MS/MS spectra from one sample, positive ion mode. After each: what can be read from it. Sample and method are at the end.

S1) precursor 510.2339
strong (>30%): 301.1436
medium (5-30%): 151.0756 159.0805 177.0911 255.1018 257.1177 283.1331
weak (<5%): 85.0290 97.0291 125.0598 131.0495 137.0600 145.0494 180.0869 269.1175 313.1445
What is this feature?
Tentatively COc1cc(C2Oc3c(OC)cc(CCCO)cc3C2COC2OC(CO)C(O)C2O)ccc1O or a related isomer (C25H32O10, [M+NH4]+). Class: 2-arylbenzofuran flavonoids. Retention 271 s.
Peak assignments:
137.0600: C8H9O2+
151.0756: C9H11O2+
159.0805: C11H11O+
177.0911: C11H13O2+
255.1018: C16H15O3+
257.1177: C16H17O3+
283.1331: C18H19O3+
301.1436: C18H21O4+

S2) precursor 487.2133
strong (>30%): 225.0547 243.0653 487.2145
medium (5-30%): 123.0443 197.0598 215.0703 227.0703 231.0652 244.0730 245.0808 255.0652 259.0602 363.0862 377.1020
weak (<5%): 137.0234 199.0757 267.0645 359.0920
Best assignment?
Ion formula probably C21H36NaO11+. This scan alone may not settle the call. Retention 273 s.
Peak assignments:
123.0443: C7H7O2+
197.0598: C13H9O2+
215.0703: C13H11O3+
225.0547: C14H9O3+
227.0703: C14H11O3+
231.0652: C13H11O4+
243.0653: C14H11O4+
244.0730: C14H12O4+•
245.0808: C14H13O4+
255.0652: C15H11O4+
259.0602: C14H11O5+
487.2145: precursor

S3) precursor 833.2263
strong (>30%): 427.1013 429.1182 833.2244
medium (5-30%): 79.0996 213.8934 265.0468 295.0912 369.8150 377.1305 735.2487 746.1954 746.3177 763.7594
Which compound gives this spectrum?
Ion formula probably C40H42NaO18+. Retention 276 s.
Peak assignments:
265.0468: C14H10NaO4+
833.2244: precursor

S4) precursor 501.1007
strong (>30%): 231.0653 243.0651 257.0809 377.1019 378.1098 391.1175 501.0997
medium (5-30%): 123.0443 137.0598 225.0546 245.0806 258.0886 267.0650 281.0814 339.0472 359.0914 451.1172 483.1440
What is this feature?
Ion formula probably C22H22NaO12+. Retention 289 s.
Possible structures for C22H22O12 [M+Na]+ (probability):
Rhamnetin 3-galactoside, COc1cc(O)c2c(=O)c(OC3OC(CO)C(O)C(O)C3O)c(-c3ccc(O)c(O)c3)oc2c1: 6%
Nepitrin, COc1c(OC2OC(CO)C(O)C(O)C2O)cc2oc(-c3ccc(O)c(O)c3)cc(=O)c2c1O: 5%
something else: 89%
Peak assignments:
123.0443: C7H7O2+
137.0598: C8H9O2+
225.0546: C14H9O3+
231.0653: C13H11O4+
243.0651: C14H11O4+
245.0806: C14H13O4+
257.0809: C15H13O4+
258.0886: C15H14O4+•
267.0650: C16H11O4+
281.0814: C17H13O4+
339.0472: C16H12NaO7+
377.1019: C20H18NaO6+
501.0997: precursor

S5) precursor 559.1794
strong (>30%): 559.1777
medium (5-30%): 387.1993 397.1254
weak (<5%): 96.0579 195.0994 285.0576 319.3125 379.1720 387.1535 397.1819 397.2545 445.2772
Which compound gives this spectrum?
C26H32NaO12+; most likely C26H32O12 as [M+Na]+. No structure assigned. Retention 293 s.
Peak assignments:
195.0994: C9H16NaO3+
285.0576: C10H14NaO8+
379.1720: C18H28NaO7+
397.1254: C20H22NaO7+
559.1777: precursor

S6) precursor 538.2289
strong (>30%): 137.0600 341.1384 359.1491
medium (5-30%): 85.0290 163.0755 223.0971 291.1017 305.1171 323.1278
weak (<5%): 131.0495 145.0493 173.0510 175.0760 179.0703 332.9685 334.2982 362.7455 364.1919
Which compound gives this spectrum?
Tentatively Matairesinoside, COc1cc(CC2COC(=O)C2Cc2ccc(OC3OC(CO)C(O)C(O)C3O)c(OC)c2)ccc1O or a related isomer (C26H32O11, [M+NH4]+). Class: Lignan glycosides. Retention 301 s.
Possible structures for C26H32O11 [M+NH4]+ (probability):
Matairesinoside, COc1cc(CC2COC(=O)C2Cc2ccc(OC3OC(CO)C(O)C(O)C3O)c(OC)c2)ccc1O: 53%
Styraxlignolide d, COc1cc(CC2C(=O)OCC2Cc2ccc(OC3OC(CO)C(O)C(O)C3O)c(OC)c2)ccc1O: 8%
something else: 39%
Peak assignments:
85.0290: C4H5O2+
137.0600: C8H9O2+
145.0493: C6H9O4+
163.0755: C10H11O2+
223.0971: C12H15O4+
291.1017: C19H15O3+
341.1384: C20H21O5+
359.1491: C20H23O6+

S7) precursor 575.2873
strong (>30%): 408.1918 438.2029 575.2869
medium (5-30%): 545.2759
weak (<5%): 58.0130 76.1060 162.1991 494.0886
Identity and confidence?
Ion formula probably C32H39N4O6+. Retention 303 s.
Peak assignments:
408.1918: C23H26N3O4+
438.2029: C24H28N3O5+
545.2759: C31H37N4O5+ loss of CH2O
575.2869: precursor

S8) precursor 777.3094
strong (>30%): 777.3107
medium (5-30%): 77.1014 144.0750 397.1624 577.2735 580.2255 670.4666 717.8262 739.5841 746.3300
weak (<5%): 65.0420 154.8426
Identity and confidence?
Ion formula probably C40H50NaO14+. This scan alone may not settle the call. Retention 305 s.

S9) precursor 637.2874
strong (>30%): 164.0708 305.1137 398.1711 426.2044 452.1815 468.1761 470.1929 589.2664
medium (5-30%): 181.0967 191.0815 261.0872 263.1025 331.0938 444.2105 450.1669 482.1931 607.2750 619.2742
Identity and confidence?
Ion formula probably C33H41N4O9+. This ion alone may not settle the call. Retention 306 s.
Peak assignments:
164.0708: C9H10NO2+
181.0967: C9H13N2O2+
191.0815: C10H11N2O2+
261.0872: C13H13N2O4+
263.1025: C13H15N2O4+
305.1137: C15H17N2O5+
331.0938: C16H15N2O6+
398.1711: C21H24N3O5+
450.1669: C24H24N3O6+
452.1815: C24H26N3O6+
468.1761: C24H26N3O7+
470.1929: C24H28N3O7+
482.1931: C25H28N3O7+
589.2664: C32H37N4O7+ loss of CH4O2
607.2750: C32H39N4O8+ loss of CH2O
619.2742: C33H39N4O8+ loss of H2O

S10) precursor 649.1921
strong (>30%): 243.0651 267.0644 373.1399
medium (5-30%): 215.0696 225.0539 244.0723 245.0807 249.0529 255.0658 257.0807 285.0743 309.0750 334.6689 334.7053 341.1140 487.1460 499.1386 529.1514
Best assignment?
Ion formula probably C34H33O13+. Class: 2-arylbenzofuran flavonoids. Retention 307 s.
Peak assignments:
215.0696: C13H11O3+
225.0539: C14H9O3+
243.0651: C14H11O4+
244.0723: C14H12O4+•
245.0807: C14H13O4+
255.0658: C15H11O4+
257.0807: C15H13O4+
267.0644: C16H11O4+
309.0750: C18H13O5+
499.1386: C29H23O8+
529.1514: C30H25O9+

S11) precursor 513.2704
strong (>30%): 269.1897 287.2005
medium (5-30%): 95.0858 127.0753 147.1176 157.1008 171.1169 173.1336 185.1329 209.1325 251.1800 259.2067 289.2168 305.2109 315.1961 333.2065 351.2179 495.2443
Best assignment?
C26H41O10+; most likely C26H40O10 as [M+H]+. No structure assigned. Class: Prenol lipids. Retention 309 s.
Peak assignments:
95.0858: C7H11+
127.0753: C7H11O2+
147.1176: C11H15+
157.1008: C12H13+
171.1169: C13H15+
173.1336: C13H17+
185.1329: C14H17+
209.1325: C16H17+
251.1800: C19H23+
259.2067: C18H27O+
269.1897: C19H25O+
287.2005: C19H27O2+
289.2168: C19H29O2+
305.2109: C19H29O3+
315.1961: C20H27O3+
333.2065: C20H29O4+
351.2179: C20H31O5+

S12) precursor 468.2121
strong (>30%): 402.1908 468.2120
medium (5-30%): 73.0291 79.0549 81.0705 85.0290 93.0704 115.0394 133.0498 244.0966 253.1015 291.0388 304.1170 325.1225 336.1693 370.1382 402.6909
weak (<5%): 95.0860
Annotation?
Neutral losses: C5H8O4 to 336.1693. Small ions: 115.0394 C5H7O3+, 95.0860 C7H11+, 93.0704 C7H9+, 85.0290 C4H5O2+, 81.0705 C6H9+, 79.0549 C6H7+, 73.0291 C3H5O2+. Ranked ion formulas (unconfirmed): C25H30N3O6+, score 0.31. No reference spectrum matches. Retention 316 s.

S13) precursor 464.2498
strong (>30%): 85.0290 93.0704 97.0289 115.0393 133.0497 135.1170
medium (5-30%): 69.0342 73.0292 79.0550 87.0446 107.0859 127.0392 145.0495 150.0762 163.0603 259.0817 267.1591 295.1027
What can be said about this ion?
Tentatively CC1(C)C2C=C(COC3OC(COC4OCC(O)(CO)C4O)C(O)C(O)C3O)CC1C2 or a related isomer (C21H34O10, [M+NH4]+). Retention 316 s.
Possible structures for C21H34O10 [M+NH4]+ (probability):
CC1(C)C2CC=C(COC3OC(COC4OCC(O)(CO)C4O)C(O)C(O)C3O)C1C2: 7%
CC1(C)C2CC=C(COC3OC(COC4OC(CO)C(O)C4O)C(O)C(O)C3O)C1C2: 6%
CC1(C)C2C=C(COC3OC(COC4OCC(O)(CO)C4O)C(O)C(O)C3O)CC1C2: 6%
CC1(C)C2CC=C(COC3OC(COC4OCC(O)C(O)C4O)C(O)C(O)C3O)C1C2: 5%
something else: 76%
Peak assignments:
69.0342: C4H5O+
73.0292: C3H5O2+
79.0550: C6H7+
85.0290: C4H5O2+
87.0446: C4H7O2+
93.0704: C7H9+
97.0289: C5H5O2+
107.0859: C8H11+
115.0393: C5H7O3+
127.0392: C6H7O3+
133.0497: C5H9O4+
135.1170: C10H15+
145.0495: C6H9O4+
150.0762: C5H12NO4+
163.0603: C6H11O5+
259.0817: C11H15O7+
267.1591: C15H23O4+
295.1027: C11H19O9+

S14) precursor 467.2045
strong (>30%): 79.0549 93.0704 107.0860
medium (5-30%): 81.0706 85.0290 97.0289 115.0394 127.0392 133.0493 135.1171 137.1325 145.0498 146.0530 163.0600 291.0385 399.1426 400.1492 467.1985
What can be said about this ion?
Ion formula probably C25H32NaO7+. Retention 317 s.
Peak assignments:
79.0549: C6H7+
81.0706: C6H9+
85.0290: C4H5O2+
93.0704: C7H9+
97.0289: C5H5O2+
107.0860: C8H11+
115.0394: C5H7O3+
127.0392: C6H7O3+
133.0493: C5H9O4+
135.1171: C10H15+
137.1325: C10H17+
145.0498: C6H9O4+
163.0600: C6H11O5+
399.1426: C20H24NaO7+ loss of C5H8
400.1492: C20H25NaO7+•

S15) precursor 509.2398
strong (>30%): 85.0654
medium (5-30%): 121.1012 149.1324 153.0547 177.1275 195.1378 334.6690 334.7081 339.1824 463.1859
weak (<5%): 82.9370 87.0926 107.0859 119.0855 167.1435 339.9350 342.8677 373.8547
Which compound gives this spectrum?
Composition C26H37O10+; not identified further. This scan alone may not settle the call. Retention 319 s.
Peak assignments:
85.0654: C5H9O+
121.1012: C9H13+
149.1324: C11H17+
153.0547: C8H9O3+
177.1275: C12H17O+
195.1378: C12H19O2+

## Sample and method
Organism or sample type: Picea glauca
Instrument: Orbitrap Fusion
Material: stem
Setting: botanical garden, adult live plants
Title: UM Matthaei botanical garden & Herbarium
